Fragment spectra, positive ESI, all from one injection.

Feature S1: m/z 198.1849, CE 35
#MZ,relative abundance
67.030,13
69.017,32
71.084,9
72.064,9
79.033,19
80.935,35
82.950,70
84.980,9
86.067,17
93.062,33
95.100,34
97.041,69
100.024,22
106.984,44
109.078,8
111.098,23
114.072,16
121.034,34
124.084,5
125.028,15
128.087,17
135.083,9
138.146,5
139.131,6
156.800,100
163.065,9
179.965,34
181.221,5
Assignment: Tentative composition C12H24NO+. Some main peaks are unassigned, so the spectrum may be mixed. tR 5.4 min.

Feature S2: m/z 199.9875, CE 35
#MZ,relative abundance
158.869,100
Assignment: Reads as inorganic or metal-containing ion. A better scan would help confirm this. (p = 0.78). tR 5.5 min.

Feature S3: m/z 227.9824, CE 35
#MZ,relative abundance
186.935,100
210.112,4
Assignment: Reads as inorganic or metal-containing ion. (p = 0.65). tR 5.3 min.

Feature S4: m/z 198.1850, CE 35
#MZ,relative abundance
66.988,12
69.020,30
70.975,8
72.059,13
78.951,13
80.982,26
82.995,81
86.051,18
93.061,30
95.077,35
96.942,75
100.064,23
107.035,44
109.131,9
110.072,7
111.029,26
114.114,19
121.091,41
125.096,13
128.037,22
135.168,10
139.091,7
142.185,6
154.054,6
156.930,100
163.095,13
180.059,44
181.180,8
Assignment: Tentative composition C12H24NO+. A better scan would help confirm this. Some main peaks are unassigned, so the spectrum may be mixed. tR 5.2 min.

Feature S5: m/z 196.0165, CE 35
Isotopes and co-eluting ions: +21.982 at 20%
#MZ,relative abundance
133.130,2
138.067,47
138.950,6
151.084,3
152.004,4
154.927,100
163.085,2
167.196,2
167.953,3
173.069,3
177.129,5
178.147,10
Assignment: Reads as inorganic or metal-containing ion. A better scan would help confirm this. (p = 0.78). tR 5.3 min.

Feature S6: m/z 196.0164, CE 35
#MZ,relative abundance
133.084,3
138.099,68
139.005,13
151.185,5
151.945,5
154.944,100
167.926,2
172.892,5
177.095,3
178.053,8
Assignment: Reads as inorganic or metal-containing ion. A better scan would help confirm this. (p = 0.78). tR 5.4 min.

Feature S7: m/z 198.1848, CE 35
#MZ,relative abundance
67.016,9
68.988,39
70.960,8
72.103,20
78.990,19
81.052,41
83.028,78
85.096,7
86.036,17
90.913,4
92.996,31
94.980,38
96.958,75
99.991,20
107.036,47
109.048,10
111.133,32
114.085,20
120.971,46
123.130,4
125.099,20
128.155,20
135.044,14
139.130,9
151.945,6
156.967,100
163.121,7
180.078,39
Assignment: Tentative composition C12H24NO+. A better scan would help confirm this. Some main peaks are unassigned, so the spectrum may be mixed. tR 5.3 min.

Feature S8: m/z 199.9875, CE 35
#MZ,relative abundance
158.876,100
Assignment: Reads as inorganic or metal-containing ion. A better scan would help confirm this. (p = 0.78). tR 5.4 min.

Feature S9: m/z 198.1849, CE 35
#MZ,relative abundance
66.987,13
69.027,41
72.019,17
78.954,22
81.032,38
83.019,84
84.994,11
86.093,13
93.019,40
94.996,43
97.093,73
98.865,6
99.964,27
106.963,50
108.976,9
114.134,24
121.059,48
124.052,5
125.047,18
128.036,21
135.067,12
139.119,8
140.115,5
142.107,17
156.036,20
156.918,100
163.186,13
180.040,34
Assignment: Tentative composition C12H24NO+. A better scan would help confirm this. Some main peaks are unassigned, so the spectrum may be mixed. tR 5.3 min.

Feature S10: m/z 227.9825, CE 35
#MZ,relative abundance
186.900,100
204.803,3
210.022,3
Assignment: Reads as inorganic or metal-containing ion. (p = 0.65). tR 5.2 min.

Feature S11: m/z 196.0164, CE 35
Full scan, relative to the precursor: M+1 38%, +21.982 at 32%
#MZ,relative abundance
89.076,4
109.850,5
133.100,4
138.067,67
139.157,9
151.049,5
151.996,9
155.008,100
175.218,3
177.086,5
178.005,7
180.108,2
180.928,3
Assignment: Reads as inorganic or metal-containing ion. A better scan would help confirm this. (p = 0.78). tR 5.3 min.

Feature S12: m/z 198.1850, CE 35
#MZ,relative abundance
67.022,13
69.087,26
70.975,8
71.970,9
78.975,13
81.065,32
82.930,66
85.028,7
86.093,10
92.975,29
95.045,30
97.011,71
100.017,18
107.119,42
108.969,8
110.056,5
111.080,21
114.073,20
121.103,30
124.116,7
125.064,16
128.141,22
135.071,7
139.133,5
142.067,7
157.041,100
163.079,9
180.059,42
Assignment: Tentative composition C12H24NO+. A better scan would help confirm this. Some main peaks are unassigned, so the spectrum may be mixed. tR 5.2 min.

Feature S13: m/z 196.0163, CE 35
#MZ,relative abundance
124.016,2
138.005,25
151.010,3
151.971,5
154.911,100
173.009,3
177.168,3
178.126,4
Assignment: Reads as inorganic or metal-containing ion. A better scan would help confirm this. (p = 0.78). tR 5.1 min.

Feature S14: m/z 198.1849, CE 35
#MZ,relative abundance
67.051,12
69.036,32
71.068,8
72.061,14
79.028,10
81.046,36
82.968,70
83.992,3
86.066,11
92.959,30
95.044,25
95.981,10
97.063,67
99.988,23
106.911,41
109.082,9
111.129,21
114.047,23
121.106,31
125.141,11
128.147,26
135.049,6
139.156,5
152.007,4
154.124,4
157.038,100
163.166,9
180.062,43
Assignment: Tentative composition C12H24NO+. A better scan would help confirm this. Some main peaks are unassigned, so the spectrum may be mixed. The spectrum may be mixed. tR 5.1 min.

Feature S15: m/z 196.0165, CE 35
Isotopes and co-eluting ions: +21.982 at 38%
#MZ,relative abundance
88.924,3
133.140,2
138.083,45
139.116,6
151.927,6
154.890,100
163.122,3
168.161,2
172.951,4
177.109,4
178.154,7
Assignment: Reads as inorganic or metal-containing ion. A better scan would help confirm this. (p = 0.78). tR 5.3 min.

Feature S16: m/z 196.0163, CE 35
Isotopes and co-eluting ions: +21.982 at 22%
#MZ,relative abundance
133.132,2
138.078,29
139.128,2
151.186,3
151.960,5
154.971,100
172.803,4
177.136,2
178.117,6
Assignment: Reads as inorganic or metal-containing ion. A better scan would help confirm this. (p = 0.78). tR 5.2 min.

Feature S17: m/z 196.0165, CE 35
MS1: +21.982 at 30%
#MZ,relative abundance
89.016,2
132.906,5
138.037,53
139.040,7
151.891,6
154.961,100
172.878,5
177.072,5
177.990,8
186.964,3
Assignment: Reads as inorganic or metal-containing ion. A better scan would help confirm this. (p = 0.78). tR 5.2 min.

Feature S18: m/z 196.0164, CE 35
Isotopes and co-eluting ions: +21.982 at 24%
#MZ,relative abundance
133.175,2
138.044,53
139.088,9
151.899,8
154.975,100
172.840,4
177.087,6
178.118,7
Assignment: Reads as inorganic or metal-containing ion. A better scan would help confirm this. (p = 0.78). tR 5.4 min.

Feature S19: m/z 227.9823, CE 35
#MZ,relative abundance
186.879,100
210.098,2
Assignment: Reads as inorganic or metal-containing ion. (p = 0.65). tR 5.4 min.

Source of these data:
Listed for the study as a whole: Petroselinum crispum, blank sample
MS platform: LTQ-FT (Thermo Fisher Scientific)
Run details: cultivar: Paramount; tissue: root; organism: Petroselinum crispum
Project: LC-MS analysis of parsley
Accession: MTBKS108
